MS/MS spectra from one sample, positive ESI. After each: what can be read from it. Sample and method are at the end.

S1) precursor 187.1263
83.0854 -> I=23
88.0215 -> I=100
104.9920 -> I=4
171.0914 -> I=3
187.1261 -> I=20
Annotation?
Likely 3-cyclohexyl-1,1-dimethylthiourea, CN(C)C(=S)NC1CCCCC1 (C9H18N2S, [M+H]+). (p = 0.74). Elutes at 0.6 min.
Chance of each structure for C9H18N2S [M+H]+: 3-cyclohexyl-1,1-dimethylthiourea, CN(C)C(=S)NC1CCCCC1 (0.74) | none of these (0.26)
Peak formulas, by exact mass: 83.0854 C6H11+ from *C1CCCCC1 | 88.0215 C3H6NS+ (loss of C6H13N) | 187.1261 C9H19N2S+ precursor

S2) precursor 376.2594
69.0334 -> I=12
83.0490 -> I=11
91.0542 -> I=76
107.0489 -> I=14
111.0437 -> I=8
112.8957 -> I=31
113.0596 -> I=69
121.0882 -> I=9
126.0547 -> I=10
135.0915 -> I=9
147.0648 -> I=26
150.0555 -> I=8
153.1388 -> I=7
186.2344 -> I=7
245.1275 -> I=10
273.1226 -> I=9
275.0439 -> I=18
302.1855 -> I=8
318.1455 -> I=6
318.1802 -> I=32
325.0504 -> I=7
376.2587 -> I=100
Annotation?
[M+H]+ of C21H33N3O3; a weak lead is CC(C)(C)C(=O)Nc1cc(NC(=O)C(C)(C)C)cc(NC(=O)C(C)(C)C)c1 or something close to it. A better scan would help confirm this. (p = 0.50). Elutes at 0.6 min.
Chance of each structure for C21H33N3O3 [M+H]+: CC(C)(C)C(=O)Nc1cc(NC(=O)C(C)(C)C)cc(NC(=O)C(C)(C)C)c1 (0.30) | N-[3,5-bis(2-methylbutanoylamino)phenyl]-2-methylbutanamide, CCC(C)C(=O)Nc1cc(NC(=O)C(C)CC)cc(NC(=O)C(C)CC)c1 (0.04) | none of these (0.66)
Peak formulas, by exact mass: 69.0334 C4H5O+ | 83.0490 C5H7O+ | 91.0542 C7H7+ | 107.0489 C7H7O+ | 111.0437 C6H7O2+ | 113.0596 C6H9O2+ | 121.0882 C8H11N+• | 126.0547 C6H8NO2+ | 135.0915 C8H11N2+ | 150.0555 C8H8NO2+ | 153.1388 C9H17N2+ | 302.1855 C17H24N3O2+ (loss of C4H10O) | 376.2587 C21H34N3O3+ precursor

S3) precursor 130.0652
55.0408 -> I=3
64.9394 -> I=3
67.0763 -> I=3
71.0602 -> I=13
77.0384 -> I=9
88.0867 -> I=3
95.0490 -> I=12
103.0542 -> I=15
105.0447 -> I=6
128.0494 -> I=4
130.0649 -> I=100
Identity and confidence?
[M+H]+ of C9H7N; a weak lead is Quinoline, c1ccc2ncccc2c1 or something close to it. Elutes at 0.6 min.

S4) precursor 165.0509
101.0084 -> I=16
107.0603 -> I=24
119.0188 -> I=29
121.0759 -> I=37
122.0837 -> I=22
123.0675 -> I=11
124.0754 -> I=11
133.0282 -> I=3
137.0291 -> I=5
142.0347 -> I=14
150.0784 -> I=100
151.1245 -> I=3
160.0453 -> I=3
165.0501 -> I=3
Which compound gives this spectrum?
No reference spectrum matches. Formula: undetermined. Elutes at 0.7 min.

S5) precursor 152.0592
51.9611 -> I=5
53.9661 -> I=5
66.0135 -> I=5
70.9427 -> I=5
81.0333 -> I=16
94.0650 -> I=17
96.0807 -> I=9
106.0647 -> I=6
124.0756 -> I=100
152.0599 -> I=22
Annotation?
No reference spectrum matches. Formula: undetermined. Small ions: 106.0647 C7H8N+, 94.0650 C6H8N+, 81.0333 C5H5O+. Elutes at 0.9 min.

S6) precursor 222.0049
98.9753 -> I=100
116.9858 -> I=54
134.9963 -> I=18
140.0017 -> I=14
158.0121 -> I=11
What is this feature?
Probably not a sample metabolite as such: calcium adduct ion, CaC6H9NO4Na+. (p = 0.94). Elutes at 0.9 min.

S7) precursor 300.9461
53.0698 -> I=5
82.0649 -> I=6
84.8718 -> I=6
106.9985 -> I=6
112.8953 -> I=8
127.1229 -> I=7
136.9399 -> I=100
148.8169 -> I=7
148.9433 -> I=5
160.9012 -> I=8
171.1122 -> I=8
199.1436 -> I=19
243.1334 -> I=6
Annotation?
Probably not a sample metabolite as such: salt cluster ion, C6H9O6Na2K2+. A better scan would help confirm this. (p = 0.95). Elutes at 1.0 min.

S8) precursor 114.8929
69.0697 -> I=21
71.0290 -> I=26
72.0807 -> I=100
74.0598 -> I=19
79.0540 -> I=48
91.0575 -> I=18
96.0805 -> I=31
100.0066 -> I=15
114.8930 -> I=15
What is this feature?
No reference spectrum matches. Formula: undetermined. Elutes at 1.0 min.

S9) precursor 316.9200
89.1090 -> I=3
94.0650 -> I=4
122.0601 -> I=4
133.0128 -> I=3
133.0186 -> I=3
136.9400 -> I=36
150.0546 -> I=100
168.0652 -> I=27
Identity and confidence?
Reads as inorganic or metal-containing ion. A better scan would help confirm this. (p = 0.78). Elutes at 1.1 min.

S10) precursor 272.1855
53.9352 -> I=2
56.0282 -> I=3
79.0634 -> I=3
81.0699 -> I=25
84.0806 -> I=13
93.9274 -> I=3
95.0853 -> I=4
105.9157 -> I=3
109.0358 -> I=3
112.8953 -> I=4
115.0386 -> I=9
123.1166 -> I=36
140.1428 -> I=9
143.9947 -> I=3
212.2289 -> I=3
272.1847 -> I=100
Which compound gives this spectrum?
[M+H]+ of C14H25NO4; a weak lead is COC(=O)CCC(=O)OC1CC(C)(C)NC(C)(C)C1 or something close to it. (p = 0.50). Elutes at 1.1 min.
Chance of each structure for C14H25NO4 [M+H]+: COC(=O)CCC(=O)OC1CC(C)(C)NC(C)(C)C1 (0.38) | CC1(C)CC(OC(=O)CCCC(=O)O)CC(C)(C)N1 (0.37) | none of these (0.25)
Peak formulas, by exact mass: 81.0699 C6H9+ | 84.0806 C5H10N+ | 95.0853 C7H11+ | 115.0386 C5H7O3+ | 123.1166 C9H15+ | 140.1428 C9H18N+ | 272.1847 C14H26NO4+ precursor

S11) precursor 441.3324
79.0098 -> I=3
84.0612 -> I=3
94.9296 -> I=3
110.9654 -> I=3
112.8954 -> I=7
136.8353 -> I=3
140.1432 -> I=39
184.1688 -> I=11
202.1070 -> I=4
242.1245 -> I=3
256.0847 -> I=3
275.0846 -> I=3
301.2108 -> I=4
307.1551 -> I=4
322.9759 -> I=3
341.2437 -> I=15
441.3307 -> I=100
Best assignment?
C24H45N2O5+; most likely C24H44N2O5 as [M+H]+. No structure assigned. A better scan would help confirm this. (p = 0.92). Elutes at 1.1 min.
Peak formulas, by exact mass: 140.1432 C9H18N+ | 184.1688 C11H22NO+ | 202.1070 C9H16NO4+ | 341.2437 C18H33N2O4+ | 441.3307 C24H45N2O5+ precursor

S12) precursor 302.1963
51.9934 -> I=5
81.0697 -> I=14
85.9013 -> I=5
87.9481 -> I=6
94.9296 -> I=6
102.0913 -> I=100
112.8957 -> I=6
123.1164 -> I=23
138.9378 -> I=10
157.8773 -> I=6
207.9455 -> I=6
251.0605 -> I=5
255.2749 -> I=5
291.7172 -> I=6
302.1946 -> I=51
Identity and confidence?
Tentatively CC1(C)CC(OC(=O)CCC(=O)O)CC(C)(C)N1CCO (C15H27NO5, [M+H]+). A better scan would help confirm this. (p = 0.60). Elutes at 1.2 min.
Chance of each structure for C15H27NO5 [M+H]+: CC1(C)CC(OC(=O)CCC(=O)O)CC(C)(C)N1CCO (0.60) | CC1(C)CC(O)CC(C)(C)N1CCOC(=O)CCC(=O)O (0.04) | CCON1C(C)(C)CC(OC(=O)CCC(=O)O)CC1(C)C (0.03) | CC(O)N1C(C)(C)CC(OC(=O)CCC(=O)O)CC1(C)C (0.03) | none of these (0.30)
Peak formulas, by exact mass: 81.0697 C6H9+ | 102.0913 C5H12NO+ | 123.1164 C9H15+ | 302.1946 C15H28NO5+ precursor

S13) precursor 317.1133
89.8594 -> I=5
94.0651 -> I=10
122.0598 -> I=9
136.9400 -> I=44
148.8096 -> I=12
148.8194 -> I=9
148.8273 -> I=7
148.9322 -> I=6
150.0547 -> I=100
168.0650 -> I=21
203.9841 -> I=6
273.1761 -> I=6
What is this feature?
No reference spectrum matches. Formula: undetermined. Small ions: 122.0598 C7H8NO+, 94.0651 C6H8N+. Elutes at 1.2 min.

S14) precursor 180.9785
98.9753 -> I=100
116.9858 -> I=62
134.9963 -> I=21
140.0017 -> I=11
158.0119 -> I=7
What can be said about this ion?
Reads as inorganic or metal-containing ion. (p = 0.80). Elutes at 1.2 min.

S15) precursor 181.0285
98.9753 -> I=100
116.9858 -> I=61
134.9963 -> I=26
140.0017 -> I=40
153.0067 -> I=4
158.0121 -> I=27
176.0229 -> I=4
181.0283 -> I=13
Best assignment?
Probably not a sample metabolite as such: calcium adduct ion, CaC6H9N2O2+. (p = 0.89). Elutes at 1.2 min.

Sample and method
MS platform: Thermo Fusion
Sample: method: positive ion mode; material: metabolite standards; run type: standard
Project: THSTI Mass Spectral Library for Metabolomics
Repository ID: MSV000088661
